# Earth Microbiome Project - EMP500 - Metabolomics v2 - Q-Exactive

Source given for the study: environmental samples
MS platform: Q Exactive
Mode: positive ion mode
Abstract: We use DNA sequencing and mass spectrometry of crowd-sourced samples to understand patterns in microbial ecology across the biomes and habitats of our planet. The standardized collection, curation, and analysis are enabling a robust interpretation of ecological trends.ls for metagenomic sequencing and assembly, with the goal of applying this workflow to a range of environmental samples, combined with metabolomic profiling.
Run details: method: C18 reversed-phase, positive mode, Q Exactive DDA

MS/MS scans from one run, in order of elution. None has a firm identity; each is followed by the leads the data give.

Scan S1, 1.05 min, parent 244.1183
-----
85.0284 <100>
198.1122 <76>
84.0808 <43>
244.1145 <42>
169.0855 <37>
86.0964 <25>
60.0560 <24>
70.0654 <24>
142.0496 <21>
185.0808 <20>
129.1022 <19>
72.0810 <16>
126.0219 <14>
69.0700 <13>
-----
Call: Ion formula probably C11H18NO5+. Likely class: Carboxylic acids and derivatives. Estimated probability 0.57.
Peaks:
- 198.1122 = C10H16NO3+ (CH2O2 lost)
- 185.0808 = C9H13O4+ (C2H5NO lost)
- 169.0855 = C9H13O3+ (C2H5NO2 lost)
- 142.0496 = C6H8NO3+
- 86.0964 = C5H12N+
- 85.0284 = C4H5O2+
- 84.0808 = C5H10N+
- 72.0810 = C4H10N+
- 70.0654 = C4H8N+
- 69.0700 = C5H9+

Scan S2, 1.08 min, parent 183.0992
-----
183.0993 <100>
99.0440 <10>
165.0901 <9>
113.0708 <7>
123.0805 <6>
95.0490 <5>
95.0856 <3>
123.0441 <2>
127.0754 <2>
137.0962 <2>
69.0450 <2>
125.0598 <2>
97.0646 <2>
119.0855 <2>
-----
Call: Ion formula probably C8H16NaO3+. Another ion of the same compound would help confirm this. Estimated probability 0.63.
Peaks:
- 183.0993 = precursor
- 127.0754 = C7H11O2+ (CH5NaO lost)
- 123.0805 = C8H11O+ (H5NaO2 lost)
- 99.0440 = C5H7O2+ (C3H9NaO lost)
- 97.0646 = C6H9O+ (C2H7NaO2 lost)
- 95.0856 = C7H11+ (CH5NaO3 lost)
- 95.0490 = C6H7O+ (C2H9NaO2 lost)

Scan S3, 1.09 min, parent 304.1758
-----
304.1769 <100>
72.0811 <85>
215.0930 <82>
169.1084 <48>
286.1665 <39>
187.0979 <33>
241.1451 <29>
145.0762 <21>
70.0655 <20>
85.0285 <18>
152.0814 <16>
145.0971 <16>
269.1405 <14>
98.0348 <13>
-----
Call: [M+H]+ of C15H21N5O2; a weak lead is N=C(N)NCCCC1NC(=O)C(Cc2ccccc2)NC1=O or something close to it. This scan alone may not settle the call. Estimated probability 0.56.
Possible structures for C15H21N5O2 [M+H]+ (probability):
- N=C(N)NCCCC1NC(=O)C(Cc2ccccc2)NC1=O: 0.56
- something else: 0.44
Peaks:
- 304.1769 = precursor
- 286.1665 = C15H20N5O+ (H2O lost)
- 269.1405 = C15H17N4O+ (H2O + NH3 lost)
- 241.1451 = C14H17N4+ (CH5NO2 lost)
- 215.0930 = C11H11N4O+ (C4H11NO lost)
- 187.0979 = C10H11N4+
- 169.1084 = C7H13N4O+
- 152.0814 = C7H10N3O+
- 145.0971 = C6H13N2O2+
- 145.0762 = C9H9N2+
- 98.0348 = C3H4N3O+
- 85.0285 = C4H5O2+
- 72.0811 = C4H10N+
- 70.0655 = C4H8N+

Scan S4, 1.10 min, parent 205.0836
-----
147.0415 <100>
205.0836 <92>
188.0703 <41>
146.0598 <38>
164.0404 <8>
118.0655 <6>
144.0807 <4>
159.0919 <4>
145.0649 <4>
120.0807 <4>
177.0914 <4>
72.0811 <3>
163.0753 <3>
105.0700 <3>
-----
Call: Ion formula probably C10H14NaO3+. This scan alone may not settle the call. Estimated probability 0.82.
Peaks:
- 205.0836 = precursor
- 147.0415 = C7H8NaO2+ (C3H6O lost)

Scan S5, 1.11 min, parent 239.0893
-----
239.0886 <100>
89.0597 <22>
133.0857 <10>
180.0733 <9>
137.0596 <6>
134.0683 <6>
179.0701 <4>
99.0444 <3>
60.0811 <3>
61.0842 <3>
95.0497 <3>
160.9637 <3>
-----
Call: Small ions: 133.0857 C6H13O3+, 99.0444 C5H7O2+, 89.0597 C4H9O2+, 60.0811 C3H10N+. Commonly read as 133.0857 (polyethylene glycol unit), 89.0597 (polyethylene glycol unit), though other structures fit. Formula: undetermined. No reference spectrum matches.

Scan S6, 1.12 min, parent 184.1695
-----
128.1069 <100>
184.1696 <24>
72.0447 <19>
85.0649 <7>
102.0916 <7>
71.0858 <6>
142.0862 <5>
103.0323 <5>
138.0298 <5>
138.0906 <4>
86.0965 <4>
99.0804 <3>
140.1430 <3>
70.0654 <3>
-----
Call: Likely formula C11H21NO ([M+H]+, ion C11H22NO+). Estimated probability 0.75.
Peaks:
- 184.1696 = precursor
- 128.1069 = C7H14NO+ (C4H8 lost)
- 102.0916 = C5H12NO+ (C6H10 lost)
- 85.0649 = C5H9O+ (C6H13N lost)
- 72.0447 = C3H6NO+
- 71.0858 = C5H11+

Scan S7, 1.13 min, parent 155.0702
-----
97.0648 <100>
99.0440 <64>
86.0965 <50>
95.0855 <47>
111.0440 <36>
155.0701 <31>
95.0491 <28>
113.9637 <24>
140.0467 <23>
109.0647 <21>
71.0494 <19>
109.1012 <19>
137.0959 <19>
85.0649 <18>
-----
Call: Mass differences fit CH2O2 to 109.0647, C2H4O2 to 95.0491. Small ions: 111.0440 C6H7O2+, 109.0647 C7H9O+, 99.0440 C5H7O2+, 97.0648 C6H9O+, 95.0855 C7H11+, 95.0491 C6H7O+, 85.0649 C5H9O+, 71.0494 C4H7O+. Formula: undetermined. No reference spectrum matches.

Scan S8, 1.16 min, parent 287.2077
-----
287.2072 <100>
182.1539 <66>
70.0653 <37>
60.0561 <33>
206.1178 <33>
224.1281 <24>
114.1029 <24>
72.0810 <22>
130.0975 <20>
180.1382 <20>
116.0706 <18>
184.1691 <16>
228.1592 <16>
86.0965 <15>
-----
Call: Ion formula probably C13H27N4O3+. This scan alone may not settle the call. Estimated probability 0.71.
Peaks:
- 287.2072 = precursor
- 228.1592 = C12H22NO3+ (CH5N3 lost)
- 184.1691 = C11H22NO+
- 182.1539 = C11H20NO+
- 180.1382 = C11H18NO+
- 130.0975 = C5H12N3O+
- 116.0706 = C5H10NO2+
- 114.1029 = C5H12N3+
- 86.0965 = C5H12N+
- 72.0810 = C4H10N+
- 70.0653 = C4H8N+

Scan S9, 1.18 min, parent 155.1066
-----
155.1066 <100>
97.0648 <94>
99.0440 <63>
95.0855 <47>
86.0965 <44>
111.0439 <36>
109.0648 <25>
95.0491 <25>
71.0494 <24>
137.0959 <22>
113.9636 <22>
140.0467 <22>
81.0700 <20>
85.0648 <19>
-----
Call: Mass differences fit H2O to 137.0959, C2H6O to 109.0648, C4H8 to 99.0440, C2H4O2 to 95.0855. Small ions: 137.0959 C9H13O+, 111.0439 C6H7O2+, 109.0648 C7H9O+, 99.0440 C5H7O2+, 97.0648 C6H9O+, 95.0855 C7H11+, 95.0491 C6H7O+, 86.0965 C5H12N+, 85.0648 C5H9O+, 81.0700 C6H9+, 71.0494 C4H7O+. Commonly read as 86.0965 (leucine or isoleucine immonium), though other structures fit. Formula: undetermined. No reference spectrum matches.

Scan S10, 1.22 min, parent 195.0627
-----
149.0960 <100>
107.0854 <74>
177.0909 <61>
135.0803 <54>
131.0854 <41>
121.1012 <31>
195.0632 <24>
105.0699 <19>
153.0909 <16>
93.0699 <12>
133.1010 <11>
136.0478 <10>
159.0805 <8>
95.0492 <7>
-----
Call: Ion formula probably C8H12NaO4+.

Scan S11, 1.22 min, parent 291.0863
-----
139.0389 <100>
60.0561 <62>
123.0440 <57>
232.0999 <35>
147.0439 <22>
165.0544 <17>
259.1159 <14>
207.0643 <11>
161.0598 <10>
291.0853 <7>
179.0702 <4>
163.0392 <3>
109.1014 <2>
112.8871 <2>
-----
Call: Likely epicatechin, Oc1cc(O)c2c(c1)OC(c1ccc(O)c(O)c1)C(O)C2 (C15H14O6, [M+H]+). Likely class: Flavonoids. Estimated probability 0.80.
Possible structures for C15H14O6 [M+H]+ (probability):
- epicatechin, Oc1cc(O)c2c(c1)OC(c1ccc(O)c(O)c1)C(O)C2: 0.80
- something else: 0.20
Peaks:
- 291.0853 = precursor
- 207.0643 = C11H11O4+ (C4H4O2 lost)
- 179.0702 = C10H11O3+
- 165.0544 = C9H9O3+
- 161.0598 = C10H9O2+
- 147.0439 = C9H7O2+
- 139.0389 = C7H7O3+
- 123.0440 = C7H7O2+

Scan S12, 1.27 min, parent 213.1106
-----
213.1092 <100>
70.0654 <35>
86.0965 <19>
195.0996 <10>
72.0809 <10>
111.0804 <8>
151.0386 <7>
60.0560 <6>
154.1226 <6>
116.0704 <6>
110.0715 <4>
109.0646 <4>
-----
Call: Mass differences fit H2O to 195.0996. Small ions: 111.0804 C7H11O+, 110.0715 C5H8N3+, 109.0646 C7H9O+, 72.0809 C4H10N+, 70.0654 C4H8N+. Commonly read as 70.0654 (proline immonium), though other structures fit. Formula: undetermined. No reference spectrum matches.

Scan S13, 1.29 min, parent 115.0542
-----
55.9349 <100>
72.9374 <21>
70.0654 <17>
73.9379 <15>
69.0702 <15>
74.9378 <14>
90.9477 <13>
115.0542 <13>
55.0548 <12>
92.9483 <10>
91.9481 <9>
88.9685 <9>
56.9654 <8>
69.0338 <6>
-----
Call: Reads as inorganic or metal-containing ion. Estimated probability 0.80.

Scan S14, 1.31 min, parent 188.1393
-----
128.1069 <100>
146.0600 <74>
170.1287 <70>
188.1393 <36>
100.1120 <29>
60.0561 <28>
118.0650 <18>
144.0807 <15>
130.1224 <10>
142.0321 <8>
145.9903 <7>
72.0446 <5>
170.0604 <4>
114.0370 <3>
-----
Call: Likely formula C8H17N3O2 ([M+H]+, ion C8H18N3O2+). Estimated probability 0.87.
Possible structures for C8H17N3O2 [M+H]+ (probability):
- 2-(diaminomethylideneamino)heptanoic acid, CCCCCC(N=C(N)N)C(=O)O: 0.19
- 5-(diaminomethylideneamino)-2-ethylpentanoic acid, CCC(CCCN=C(N)N)C(=O)O: 0.03
- something else: 0.78
Peaks:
- 188.1393 = precursor
- 170.1287 = C8H16N3O+ (H2O lost)
- 130.1224 = C7H16NO+ (CH2N2O lost)
- 128.1069 = C7H14NO+ (CH4N2O lost)
- 100.1120 = C6H14N+ (C2H4N2O2 lost)
- 72.0446 = C3H6NO+

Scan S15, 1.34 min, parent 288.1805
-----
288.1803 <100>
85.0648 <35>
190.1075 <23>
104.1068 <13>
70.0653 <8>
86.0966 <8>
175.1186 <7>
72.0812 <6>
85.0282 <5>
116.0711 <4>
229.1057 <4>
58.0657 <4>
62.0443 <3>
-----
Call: Likely formula C14H25NO5 ([M+H]+, ion C14H26NO5+). Estimated probability 0.82.
Peaks:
- 288.1803 = precursor
- 190.1075 = C8H16NO4+ (C6H10O lost)
- 116.0711 = C5H10NO2+
- 104.1068 = C5H14NO+
- 86.0966 = C5H12N+
- 85.0648 = C5H9O+
- 85.0282 = C4H5O2+
- 72.0812 = C4H10N+
- 70.0653 = C4H8N+
- 58.0657 = C3H8N+

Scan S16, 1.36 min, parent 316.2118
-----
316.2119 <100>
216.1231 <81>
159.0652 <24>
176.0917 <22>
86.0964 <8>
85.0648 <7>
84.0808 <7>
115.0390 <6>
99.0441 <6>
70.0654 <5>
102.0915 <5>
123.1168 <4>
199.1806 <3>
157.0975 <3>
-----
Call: [M+H]+ of C16H29NO5; best candidate, uncertain: COC(=O)CCC(=O)OCCN1C(C)(C)CC(O)CC1(C)C. Estimated probability 0.65.
Possible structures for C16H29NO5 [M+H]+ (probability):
- COC(=O)CCC(=O)OCCN1C(C)(C)CC(O)CC1(C)C: 0.65
- C=C(CC(=O)OC)OOCCN1C(C)(C)CC(O)CC1(C)C: 0.06
- COC(=O)CCC(=O)OCCN1C(C)(C)CCC(O)C1(C)C: 0.03
- something else: 0.26
Peaks:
- 316.2119 = precursor
- 216.1231 = C10H18NO4+
- 176.0917 = C7H14NO4+
- 159.0652 = C7H11O4+
- 123.1168 = C9H15+
- 115.0390 = C5H7O3+
- 102.0915 = C5H12NO+
- 99.0441 = C5H7O2+
- 86.0964 = C5H12N+
- 85.0648 = C5H9O+
- 84.0808 = C5H10N+
- 70.0654 = C4H8N+

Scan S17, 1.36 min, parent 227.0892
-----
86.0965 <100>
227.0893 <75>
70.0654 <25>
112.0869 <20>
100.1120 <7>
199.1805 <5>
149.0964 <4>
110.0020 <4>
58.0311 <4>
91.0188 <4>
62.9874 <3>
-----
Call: Small ions: 112.0869 C5H10N3+, 70.0654 C4H8N+. Commonly read as 70.0654 (proline immonium), though other structures fit. Formula: undetermined. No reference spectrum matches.

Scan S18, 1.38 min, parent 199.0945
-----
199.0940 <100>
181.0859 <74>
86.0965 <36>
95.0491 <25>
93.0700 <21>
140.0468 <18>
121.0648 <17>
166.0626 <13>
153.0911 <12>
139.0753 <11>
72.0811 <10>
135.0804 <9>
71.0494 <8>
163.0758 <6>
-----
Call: Small ions: 135.0804 C9H11O+, 95.0491 C6H7O+, 71.0494 C4H7O+. Formula: undetermined. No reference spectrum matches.

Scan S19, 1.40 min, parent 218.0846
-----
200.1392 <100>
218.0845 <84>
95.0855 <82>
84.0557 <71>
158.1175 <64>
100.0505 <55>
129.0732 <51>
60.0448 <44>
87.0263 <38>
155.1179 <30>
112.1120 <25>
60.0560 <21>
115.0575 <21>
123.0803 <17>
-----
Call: Ion formula probably C9H16NO3S+. This spectrum alone may not be enough to confirm it. Estimated probability 0.83.
Peaks:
- 218.0845 = precursor
- 158.1175 = C8H16NO2+ (COS lost)
- 129.0732 = C7H13S+ (C2H3NO3 lost)
- 123.0803 = C8H11O+ (CH5NO2S lost)
- 115.0575 = C6H11S+
- 112.1120 = C7H14N+
- 95.0855 = C7H11+
- 87.0263 = C4H7S+
- 60.0448 = C2H6NO+

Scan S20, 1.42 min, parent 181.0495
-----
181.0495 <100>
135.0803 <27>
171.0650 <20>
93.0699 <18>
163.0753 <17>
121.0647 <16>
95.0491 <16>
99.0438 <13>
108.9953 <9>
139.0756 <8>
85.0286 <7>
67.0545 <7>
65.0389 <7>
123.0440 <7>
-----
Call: The ion is C9H9O4+. Estimated probability 1.00.
Peaks:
- 181.0495 = precursor
- 123.0440 = C7H7O2+ (C2H2O2 lost)
- 99.0438 = C5H7O2+ (C4H2O2 lost)
- 95.0491 = C6H7O+ (C3H2O3 lost)
- 93.0699 = C7H9+ (C2O4 lost)
- 85.0286 = C4H5O2+ (C5H4O2 lost)
- 67.0545 = C5H7+
- 65.0389 = C5H5+

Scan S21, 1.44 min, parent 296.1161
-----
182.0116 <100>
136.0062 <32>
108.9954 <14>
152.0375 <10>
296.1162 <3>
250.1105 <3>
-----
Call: Likely formula C11H21NO6S ([M+H]+, ion C11H22NO6S+). Estimated probability 0.89.
Possible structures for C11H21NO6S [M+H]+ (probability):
- CCCCCC(=O)CC(NCCS(=O)(=O)O)C(=O)O (in silico): 0.19
- something else: 0.81
Peaks:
- 296.1162 = precursor
- 182.0116 = C4H8NO5S+
- 152.0375 = C4H10NO3S+
- 136.0062 = C3H6NO3S+
- 108.9954 = C2H5O3S+

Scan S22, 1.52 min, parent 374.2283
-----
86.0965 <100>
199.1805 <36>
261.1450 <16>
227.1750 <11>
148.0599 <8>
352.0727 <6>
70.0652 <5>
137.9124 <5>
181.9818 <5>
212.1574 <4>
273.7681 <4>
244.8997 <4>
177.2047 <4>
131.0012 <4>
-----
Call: [M+H]+ of C17H31N3O6; a weak lead is Ile-Ile-Glu, CCC(C)C(N)C(=O)NC(C(=O)NC(CCC(=O)O)C(=O)O)C(C)CC or something close to it. Estimated probability 0.51.
Possible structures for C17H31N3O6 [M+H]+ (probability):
- Ile-Ile-Glu, CCC(C)C(N)C(=O)NC(C(=O)NC(CCC(=O)O)C(=O)O)C(C)CC: 0.16
- Leu-Leu-Glu, CC(C)CC(N)C(=O)NC(CC(C)C)C(=O)NC(CCC(=O)O)C(=O)O: 0.10
- Ile-Leu-Glu, CCC(C)C(N)C(=O)NC(CC(C)C)C(=O)NC(CCC(=O)O)C(=O)O: 0.07
- Leu-Ile-Glu, CCC(C)C(NC(=O)C(N)CC(C)C)C(=O)NC(CCC(=O)O)C(=O)O: 0.05
- something else: 0.62
Peaks:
- 261.1450 = C11H21N2O5+
- 227.1750 = C12H23N2O2+
- 199.1805 = C11H23N2O+
- 148.0599 = C5H10NO4+
- 86.0965 = C5H12N+
- 70.0652 = C4H8N+

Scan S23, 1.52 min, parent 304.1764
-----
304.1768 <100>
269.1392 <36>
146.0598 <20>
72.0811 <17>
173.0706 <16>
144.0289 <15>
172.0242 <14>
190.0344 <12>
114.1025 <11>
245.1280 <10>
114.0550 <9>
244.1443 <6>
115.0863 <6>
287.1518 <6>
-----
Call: Ion formula probably C15H22N5O2+. Estimated probability 0.60.
Possible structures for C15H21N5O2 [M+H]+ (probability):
- N=C(N)NCCCCNC(=O)CC1C(=O)Nc2ccccc21 (in silico): 0.14
- something else: 0.86
Peaks:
- 304.1768 = precursor
- 269.1392 = C15H17N4O+ (H2O + NH3 lost)
- 245.1280 = C14H17N2O2+ (CH5N3 lost)
- 244.1443 = C14H18N3O+ (CH4N2O lost)
- 173.0706 = C10H9N2O+
- 146.0598 = C9H8NO+
- 115.0863 = C5H11N2O+
- 114.1025 = C5H12N3+
- 114.0550 = C5H8NO2+
- 72.0811 = C4H10N+

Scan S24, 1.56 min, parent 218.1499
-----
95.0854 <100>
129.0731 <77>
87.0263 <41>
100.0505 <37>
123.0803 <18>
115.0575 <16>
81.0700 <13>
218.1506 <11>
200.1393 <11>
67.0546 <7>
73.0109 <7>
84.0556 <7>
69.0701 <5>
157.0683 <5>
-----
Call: Ion formula probably C9H20N3O3+. Estimated probability 0.51.
Peaks:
- 218.1506 = precursor
- 200.1393 = C9H18N3O2+ (H2O lost)
- 123.0803 = C8H11O+ (CH9N3O2 lost)
- 100.0505 = C3H6N3O+
- 95.0854 = C7H11+
- 84.0556 = C3H6N3+
- 81.0700 = C6H9+
- 69.0701 = C5H9+
- 67.0546 = C5H7+

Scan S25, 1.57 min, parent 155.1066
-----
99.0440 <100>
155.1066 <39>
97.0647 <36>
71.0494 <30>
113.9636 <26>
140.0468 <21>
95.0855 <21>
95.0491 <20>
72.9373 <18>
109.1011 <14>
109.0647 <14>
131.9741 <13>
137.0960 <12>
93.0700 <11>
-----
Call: Likely formula C9H14O2 ([M+H]+, ion C9H15O2+). Estimated probability 0.86.
Peaks:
- 155.1066 = precursor
- 137.0960 = C9H13O+ (H2O lost)
- 109.1011 = C8H13+ (CH2O2 lost)
- 109.0647 = C7H9O+ (C2H6O lost)
- 99.0440 = C5H7O2+ (C4H8 lost)
- 97.0647 = C6H9O+ (C3H6O lost)
- 95.0855 = C7H11+ (C2H4O2 lost)
- 95.0491 = C6H7O+ (C3H8O lost)
- 93.0700 = C7H9+ (C2H6O2 lost)
- 71.0494 = C4H7O+ (C5H8O lost)

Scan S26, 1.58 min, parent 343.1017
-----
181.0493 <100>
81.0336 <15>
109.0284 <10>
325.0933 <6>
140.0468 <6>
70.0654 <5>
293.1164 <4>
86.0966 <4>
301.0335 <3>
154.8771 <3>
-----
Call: [M+H-H2O]+ of C15H20O10; a weak lead is COc1cc(C(=O)OCC2OC(O)C(O)C(O)C2O)cc(OC)c1O or something close to it. Likely class: Tannins. Estimated probability 0.52.
Possible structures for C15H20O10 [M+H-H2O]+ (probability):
- COc1cc(C(=O)OCC2OC(O)C(O)C(O)C2O)cc(OC)c1O: 0.35
- Benzoic acid + 1O, 2MeO, O-Hex, COc1cc(C(=O)OC2OC(CO)C(O)C(O)C2O)cc(OC)c1O: 0.05
- something else: 0.60
Peaks:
- 181.0493 = C9H9O4+
- 109.0284 = C6H5O2+
- 81.0336 = C5H5O+

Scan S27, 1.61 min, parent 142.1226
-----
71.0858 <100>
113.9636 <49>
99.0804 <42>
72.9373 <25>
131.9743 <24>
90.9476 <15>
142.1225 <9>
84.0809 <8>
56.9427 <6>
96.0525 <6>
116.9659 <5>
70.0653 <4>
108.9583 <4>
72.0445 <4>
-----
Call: Ion formula probably C8H16NO+. May be an in-source fragment. Estimated probability 0.80.
Peaks:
- 142.1225 = precursor
- 99.0804 = C6H11O+ (C2H5N lost)
- 84.0809 = C5H10N+ (C3H6O lost)
- 71.0858 = C5H11+ (C3H5NO lost)
- 70.0653 = C4H8N+ (C4H8O lost)

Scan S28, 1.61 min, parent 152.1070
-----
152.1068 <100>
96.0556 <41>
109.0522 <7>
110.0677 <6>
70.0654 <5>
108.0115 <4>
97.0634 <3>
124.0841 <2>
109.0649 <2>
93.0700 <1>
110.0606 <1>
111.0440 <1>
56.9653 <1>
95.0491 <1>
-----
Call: Ion formula probably C9H14NO+.

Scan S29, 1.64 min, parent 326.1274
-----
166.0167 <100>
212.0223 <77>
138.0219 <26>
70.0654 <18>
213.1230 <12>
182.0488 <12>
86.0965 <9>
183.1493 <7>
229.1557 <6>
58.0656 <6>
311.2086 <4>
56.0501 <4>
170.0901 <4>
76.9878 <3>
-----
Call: Small ions: 86.0965 C5H12N+, 70.0654 C4H8N+, 58.0656 C3H8N+. Commonly read as 70.0654 (proline immonium), though other structures fit. Formula: undetermined. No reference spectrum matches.
